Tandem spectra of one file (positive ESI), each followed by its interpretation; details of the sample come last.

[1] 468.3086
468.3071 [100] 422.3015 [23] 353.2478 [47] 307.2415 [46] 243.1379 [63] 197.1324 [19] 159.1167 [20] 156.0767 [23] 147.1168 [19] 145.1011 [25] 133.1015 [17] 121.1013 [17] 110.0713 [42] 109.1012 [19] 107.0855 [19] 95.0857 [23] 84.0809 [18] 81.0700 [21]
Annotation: Ion formula probably C24H42N3O6+. This scan alone may not settle the call. Confidence 0.71. tR 208 s.
Assigned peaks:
468.3071 precursor
422.3015 C23H40N3O4+ (CH2O2 lost)
353.2478 C22H31N3O+•
307.2415 C23H31+
243.1379 C16H19O2+
197.1324 C15H17+
159.1167 C12H15+
156.0767 C6H10N3O2+
147.1168 C11H15+
145.1011 C11H13+
110.0713 C5H8N3+
109.1012 C8H13+
107.0855 C8H11+
95.0857 C7H11+
84.0809 C5H10N+
81.0700 C6H9+

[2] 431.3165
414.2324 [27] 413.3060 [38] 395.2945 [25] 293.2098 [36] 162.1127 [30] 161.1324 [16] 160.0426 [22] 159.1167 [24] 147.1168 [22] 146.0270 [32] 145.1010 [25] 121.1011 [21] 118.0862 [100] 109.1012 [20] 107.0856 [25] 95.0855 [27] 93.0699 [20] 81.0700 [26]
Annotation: C27H43O4+; most likely C27H42O4 as [M+H]+. No structure assigned. Confidence 0.81. tR 212 s.
Assigned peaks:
413.3060 C27H41O3+ (H2O lost)
395.2945 C27H39O2+ (2 H2O lost)
293.2098 C18H29O3+
161.1324 C12H17+
159.1167 C12H15+
147.1168 C11H15+
145.1010 C11H13+
109.1012 C8H13+
107.0856 C8H11+
95.0855 C7H11+
93.0699 C7H9+
81.0700 C6H9+

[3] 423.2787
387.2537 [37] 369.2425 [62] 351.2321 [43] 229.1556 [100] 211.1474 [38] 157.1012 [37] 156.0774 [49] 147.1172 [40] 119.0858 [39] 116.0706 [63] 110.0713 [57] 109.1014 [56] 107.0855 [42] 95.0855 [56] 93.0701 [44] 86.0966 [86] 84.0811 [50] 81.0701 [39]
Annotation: Low-mass fragments fit 157.1012 C12H13+, 147.1172 C11H15+, 119.0858 C9H11+, 116.0706 C5H10NO2+, 109.1014 C8H13+, 107.0855 C8H11+, 95.0855 C7H11+, 93.0701 C7H9+, 86.0966 C5H12N+, 84.0811 C5H10N+, 81.0701 C6H9+. Commonly read as 86.0966 (leucine or isoleucine immonium), 84.0811 (lysine or pipecolate immonium), though other structures fit. No formula scored well. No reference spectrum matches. tR 184 s.

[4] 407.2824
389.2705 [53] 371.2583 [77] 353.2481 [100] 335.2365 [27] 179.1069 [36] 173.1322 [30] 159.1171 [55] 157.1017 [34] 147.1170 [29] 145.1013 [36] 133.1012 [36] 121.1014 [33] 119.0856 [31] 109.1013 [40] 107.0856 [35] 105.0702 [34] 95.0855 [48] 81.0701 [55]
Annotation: Precursor loses H2O to 389.2705. Low-mass fragments fit 173.1322 C13H17+, 159.1171 C12H15+, 157.1017 C12H13+, 147.1170 C11H15+, 145.1013 C11H13+, 119.0856 C9H11+, 109.1013 C8H13+, 107.0856 C8H11+, 105.0702 C8H9+, 95.0855 C7H11+, 81.0701 C6H9+. No formula scored well. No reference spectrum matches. tR 198 s.

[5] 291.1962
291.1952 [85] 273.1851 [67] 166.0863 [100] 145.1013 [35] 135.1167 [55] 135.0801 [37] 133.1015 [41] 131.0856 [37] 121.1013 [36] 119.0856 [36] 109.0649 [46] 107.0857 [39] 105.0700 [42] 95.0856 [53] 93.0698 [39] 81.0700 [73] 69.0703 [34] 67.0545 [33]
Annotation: Precursor loses H2O to 273.1851. Low-mass fragments fit 145.1013 C11H13+, 135.1167 C10H15+, 131.0856 C10H11+, 119.0856 C9H11+, 107.0857 C8H11+, 105.0700 C8H9+, 95.0856 C7H11+, 93.0698 C7H9+, 81.0700 C6H9+, 69.0703 C5H9+, 67.0545 C5H7+. No formula scored well. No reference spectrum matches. tR 185 s.

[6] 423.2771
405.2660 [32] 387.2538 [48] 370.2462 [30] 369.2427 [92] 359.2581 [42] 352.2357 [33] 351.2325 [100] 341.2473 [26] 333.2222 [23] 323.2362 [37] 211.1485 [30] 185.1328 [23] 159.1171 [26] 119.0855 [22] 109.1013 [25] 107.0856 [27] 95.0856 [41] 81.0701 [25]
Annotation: Precursor loses H2O to 405.2660. Low-mass fragments fit 159.1171 C12H15+, 119.0855 C9H11+, 109.1013 C8H13+, 107.0856 C8H11+, 95.0856 C7H11+, 81.0701 C6H9+. Formula candidates: C23H40N2O3P+ (score 0.19, explains 90%). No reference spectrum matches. tR 198 s.

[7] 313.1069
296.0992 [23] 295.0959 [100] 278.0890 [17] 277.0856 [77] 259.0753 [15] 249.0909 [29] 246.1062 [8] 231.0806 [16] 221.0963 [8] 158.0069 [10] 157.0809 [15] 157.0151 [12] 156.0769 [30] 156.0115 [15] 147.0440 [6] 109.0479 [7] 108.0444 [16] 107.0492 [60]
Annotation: C18H17O5+; most likely C18H16O5 as [M+H]+. No structure assigned. Confidence 0.74. tR 183 s.
Assigned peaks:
295.0959 C18H15O4+ (H2O lost)
277.0856 C18H13O3+ (2 H2O lost)
259.0753 C18H11O2+ (3 H2O lost)
249.0909 C17H13O2+ (CH2O2 + H2O lost)
231.0806 C17H11O+ (CH6O4 lost)
221.0963 C16H13O+ (C2H4O4 lost)
147.0440 C9H7O2+
107.0492 C7H7O+

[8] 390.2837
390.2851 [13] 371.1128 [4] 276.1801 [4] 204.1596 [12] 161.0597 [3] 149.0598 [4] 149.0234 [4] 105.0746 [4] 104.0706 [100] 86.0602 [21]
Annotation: Low-mass fragments fit 104.0706 C4H10NO2+, 86.0602 C4H8NO+. Formula candidates: C20H40NO6+ (score 0.45, explains 76%). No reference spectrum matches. tR 193 s.

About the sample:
Source: Mus musculus
MS platform: Q Exactive
Preparation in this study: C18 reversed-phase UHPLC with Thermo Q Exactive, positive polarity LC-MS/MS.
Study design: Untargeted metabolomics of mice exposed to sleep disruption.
Treatment: sleep disruption (group not specified)
Strain: C57BL/6N
Method: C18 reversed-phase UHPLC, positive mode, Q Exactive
Title: ONR MouseStudy
